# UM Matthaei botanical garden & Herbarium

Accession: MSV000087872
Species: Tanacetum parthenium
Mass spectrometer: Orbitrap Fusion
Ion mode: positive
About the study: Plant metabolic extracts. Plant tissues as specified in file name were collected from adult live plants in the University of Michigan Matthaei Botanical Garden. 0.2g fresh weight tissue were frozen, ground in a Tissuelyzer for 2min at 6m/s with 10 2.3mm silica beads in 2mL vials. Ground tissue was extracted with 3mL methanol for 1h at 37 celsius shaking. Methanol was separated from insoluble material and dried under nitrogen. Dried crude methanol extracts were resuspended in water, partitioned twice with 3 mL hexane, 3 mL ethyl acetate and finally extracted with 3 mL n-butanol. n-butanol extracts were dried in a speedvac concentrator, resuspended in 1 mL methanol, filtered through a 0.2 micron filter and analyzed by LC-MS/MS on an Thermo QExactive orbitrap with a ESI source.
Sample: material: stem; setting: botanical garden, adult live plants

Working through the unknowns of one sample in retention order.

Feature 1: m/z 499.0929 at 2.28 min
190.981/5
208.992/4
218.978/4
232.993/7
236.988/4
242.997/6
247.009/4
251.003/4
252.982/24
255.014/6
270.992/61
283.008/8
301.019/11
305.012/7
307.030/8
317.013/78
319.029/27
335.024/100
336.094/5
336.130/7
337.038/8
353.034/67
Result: Neutral losses: C6H10O4 to 353.034, C6H12O6 to 319.029. No formula scored well. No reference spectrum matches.

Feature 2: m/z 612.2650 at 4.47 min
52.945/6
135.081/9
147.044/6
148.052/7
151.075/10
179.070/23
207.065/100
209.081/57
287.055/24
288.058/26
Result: Formula candidates: C29H42NO13+ (score 0.62, explains 95%). Top candidate: [M+NH4]+ of C29H38O13. Under C29H42NO13+: fragments: 287.055 C15H11O6+, 209.081 C11H13O4+, 207.065 C11H11O4+. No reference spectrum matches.

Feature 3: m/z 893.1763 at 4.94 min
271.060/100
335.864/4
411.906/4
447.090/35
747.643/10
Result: Best ion formula, uncertain: C42H37O22+. This ion alone may not settle the call.
